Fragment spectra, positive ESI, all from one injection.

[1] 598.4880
33-100%: 133.085, 177.111, 371.224 [C16H35O9+]. 8-33%: 134.089, 178.116, 211.241 [C15H31+], 221.138, 239.147 [C10H23O6+], 299.292 [C19H39O2+], 327.199, 343.318, 372.231, 581.457 [C31H65O9+], 582.463 [C30H64NO9+], 598.484 [C31H68NO9+ precursor]. 0-8%: 117.092 [C6H13O2+], 127.147 [C9H19+], 135.084, 141.160, 169.191, 195.118 [C15H15+], 283.173 [C12H27O7+].
Call: Tentatively CCCCCCCCCCCCCCCOCCOCCOCCOCCOCCOCCOCCOCCO or a related isomer (C31H64O9, [M+NH4]+). Class: Organooxygen compounds. Confidence 0.51. Observed at 9.9 min.
Candidates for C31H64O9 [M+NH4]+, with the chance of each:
- CCCCCCCCCCCCCCCOCCOCCOCCOCCOCCOCCOCCOCCO (0.41)
- something else (0.59)

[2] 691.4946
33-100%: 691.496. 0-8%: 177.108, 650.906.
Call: Best ion formula, uncertain: C35H72NaO11+. This scan alone may not settle the call. Observed at 9.8 min.

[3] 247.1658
33-100%: 124.087 [C6H10N3+]. 8-33%: 107.060 [C6H7N2+], 148.087 [C8H10N3+], 165.112 [C8H13N4+]. 0-8%: 125.090, 149.088, 189.112 [C10H13N4+].
Call: Best ion formula, uncertain: C12H19N6+. Confidence 0.74. Observed at 14.1 min.

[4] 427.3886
33-100%: 324.325 [C21H42NO+]. 8-33%: 309.277 [C20H37O2+], 325.329. 0-8%: 310.279.
Call: Tentatively carboxymethyl-dimethyl-[3-(octadecanoylamino)propyl]azanium, CCCCCCCCCCCCCCCCCC(=O)NCCC[N+](C)(C)CC(=O)[O-] or a related isomer (C25H50N2O3, [M+H]+). Confidence 0.67. Observed at 8.4 min.
Candidates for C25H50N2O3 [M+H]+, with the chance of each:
- carboxymethyl-dimethyl-[3-(octadecanoylamino)propyl]azanium, CCCCCCCCCCCCCCCCCC(=O)NCCC[N+](C)(C)CC(=O)[O-] (0.67)
- CC(C)CCCCCCCCCCCCCCC(=O)NCCC[N+](C)(C)CC(=O)[O-] (0.06)
- something else (0.27)

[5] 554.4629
33-100%: 133.086, 177.112, 327.200 [C14H31O8+]. 8-33%: 127.149 [C9H19+], 178.114, 211.243 [C15H31+], 221.136, 239.146 [C10H23O6+], 283.175 [C12H27O7+], 299.291 [C19H39O2+], 328.197 [C13H30NO8+], 537.437 [C29H61O8+]. 0-8%: 113.135, 134.089, 195.117 [C15H15+], 284.175, 343.316, 538.435 [C28H60NO8+].
Call: Tentatively CCCCCCCCCCCCCCCOCCOCCOCCOCCOCCOCCOCCO or a related isomer (C29H60O8, [M+NH4]+). Confidence 0.55. Observed at 10.0 min.
Candidates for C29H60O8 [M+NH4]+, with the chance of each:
- CCCCCCCCCCCCCCCOCCOCCOCCOCCOCCOCCOCCO (0.55)
- something else (0.45)

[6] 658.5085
33-100%: 133.087 [C6H13O3+], 177.111. 8-33%: 113.133 [C8H17+], 117.094, 141.164 [C10H21+], 175.096 [C8H15O4+], 178.114, 183.208 [C13H27+], 221.139 [C10H21O5+], 265.158 [C19H21O+], 271.260 [C17H35O2+], 309.190 [C14H29O7+], 315.286 [C19H39O3+], 371.225 [C16H35O9+], 415.249 [C18H39O10+], 459.279 [C20H43O11+], 641.476 [C33H69O11+], 642.477 [C32H68NO11+], 658.507 [C33H72NO11+ precursor]. 0-8%: 131.067, 222.139, 227.234 [C15H31O+].
Call: Tentatively C13-Alcohol-10-ethoxylate, CCCCCCCCCCCCCOCCOCCOCCOCCOCCOCCOCCOCCOCCOCCO or a related isomer (C33H68O11, [M+NH4]+). Class: Organooxygen compounds. Confidence 0.52. Observed at 8.9 min.
Candidates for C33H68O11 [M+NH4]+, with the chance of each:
- C13-Alcohol-10-ethoxylate, CCCCCCCCCCCCCOCCOCCOCCOCCOCCOCCOCCOCCOCCOCCO (0.41)
- CC(C)CCCCCCCCCCOCCOCCOCCOCCOCCOCCOCCOCCOCCOCCO (0.04)
- something else (0.55)

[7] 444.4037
33-100%: 311.293 [C20H39O2+]. 8-33%: 312.296, 444.404 [C26H54NO4+ precursor].
Call: Best ion formula, uncertain: C26H54NO4+. Confidence 0.68. Observed at 9.3 min.
Candidates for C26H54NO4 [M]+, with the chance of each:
- CCCCCCCCCCCCCCCCCC(=O)OCC[N+](C)(C)CCOCCO (in silico) (0.11)
- something else (0.89)

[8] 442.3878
33-100%: 309.277 [C20H37O2+]. 8-33%: 310.281. 0-8%: 311.279, 442.387 [C26H52NO4+ precursor].
Call: Best ion formula, uncertain: C26H52NO4+. This scan alone may not settle the call. Confidence 0.87. Observed at 8.7 min.

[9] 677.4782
33-100%: 677.479 [C34H70NaO11+ precursor]. 8-33%: 283.261 [C18H35O2+]. 0-8%: 133.084 [C6H13O3+], 144.076, 284.267.
Call: Tentatively CCCCCCCCCCCCCCOCCOCCOCCOCCOCCOCCOCCOCCOCCOCCO or a related isomer (C34H70O11, [M+Na]+). This ion alone may not settle the call. Confidence 0.50. Observed at 9.3 min.

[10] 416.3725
33-100%: 297.277 [C19H37O2+]. 8-33%: 298.280. 0-8%: 121.067, 416.371 [C24H50NO4+ precursor].
Call: Best ion formula, uncertain: C24H50NO4+. Confidence 0.75. Observed at 8.4 min.
Candidates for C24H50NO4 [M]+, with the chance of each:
- CCCCCCCCCCCCCCCCC(=O)OCC[N+](C)(CCO)CCO (in silico) (0.11)
- something else (0.89)

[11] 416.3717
33-100%: 297.278 [C19H37O2+]. 8-33%: 298.279, 416.371 [C24H50NO4+ precursor]. 0-8%: 293.135, 299.280.
Call: Best ion formula, uncertain: C24H50NO4+. Confidence 0.75. Observed at 8.4 min.
Candidates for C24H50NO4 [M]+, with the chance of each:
- CCCCCCCCCCCCCCCCC(=O)OCC[N+](C)(CCO)CCO (in silico) (0.11)
- something else (0.89)

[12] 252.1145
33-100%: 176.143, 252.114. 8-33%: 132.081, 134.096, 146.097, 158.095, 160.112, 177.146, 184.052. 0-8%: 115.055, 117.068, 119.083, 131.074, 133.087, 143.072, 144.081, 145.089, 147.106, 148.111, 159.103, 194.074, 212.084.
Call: Candidate ion formulas, none certain: C14H19ClNO+ (score 0.41, explains 90%). Observed at 14.0 min.

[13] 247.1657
33-100%: 124.088 [C6H10N3+], 148.087 [C8H10N3+]. 8-33%: 107.061 [C6H7N2+], 165.114 [C8H13N4+]. 0-8%: 125.089, 149.088, 189.112.
Call: Best ion formula, uncertain: C12H19N6+. Confidence 0.74. Observed at 14.1 min.

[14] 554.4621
33-100%: 133.086, 177.112, 327.198 [C14H31O8+]. 8-33%: 134.090, 211.241 [C15H31+], 221.137, 239.145, 283.171, 299.295 [C19H39O2+], 328.204, 343.316, 537.431 [C29H61O8+], 538.440. 0-8%: 117.093, 127.148 [C9H19+], 141.162 [C10H21+], 155.179 [C11H23+], 178.115, 195.120, 212.244, 255.267 [C17H35O+], 300.299.
Call: Tentatively CCCCCCCCCCCCCCCOCCOCCOCCOCCOCCOCCOCCO or a related isomer (C29H60O8, [M+NH4]+). Class: Organooxygen compounds. Confidence 0.55. Observed at 9.9 min.
Candidates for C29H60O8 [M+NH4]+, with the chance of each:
- CCCCCCCCCCCCCCCOCCOCCOCCOCCOCCOCCOCCO (0.55)
- something else (0.45)

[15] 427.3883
33-100%: 324.324 [C21H42NO+]. 8-33%: 309.277 [C20H37O2+], 310.281, 325.328.
Call: Tentatively carboxymethyl-dimethyl-[3-(octadecanoylamino)propyl]azanium, CCCCCCCCCCCCCCCCCC(=O)NCCC[N+](C)(C)CC(=O)[O-] or a related isomer (C25H50N2O3, [M+H]+). Confidence 0.67. Observed at 8.5 min.
Candidates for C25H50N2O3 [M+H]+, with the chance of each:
- carboxymethyl-dimethyl-[3-(octadecanoylamino)propyl]azanium, CCCCCCCCCCCCCCCCCC(=O)NCCC[N+](C)(C)CC(=O)[O-] (0.67)
- CC(C)CCCCCCCCCCCCCCC(=O)NCCC[N+](C)(C)CC(=O)[O-] (0.06)
- something else (0.27)

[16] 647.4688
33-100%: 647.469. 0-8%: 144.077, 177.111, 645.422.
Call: Ion C33H68NaO10+, likely [M+Na]+ of C33H68O10; structure open. This scan alone may not settle the call. Confidence 0.72. Observed at 9.8 min.
Candidates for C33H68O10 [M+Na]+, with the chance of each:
- CCCCCCCCCCCCCCCOCCOCCOCCOCCOCCOCCOCCOCCOCCO (0.17)
- CCCCCCCCCCCCOCC(C)OCC(C)OCC(C)OCCOCCOCCOCCOCCOCCO (0.07)
- CCCCCCCCCCCCCOCCOCCOCCOCCOCCOCCOCCOCCOCCOCC (0.06)
- something else (0.70)

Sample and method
Study organism: Homo sapiens
Acquired on: maXis
This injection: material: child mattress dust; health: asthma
Title: Mattress Dust
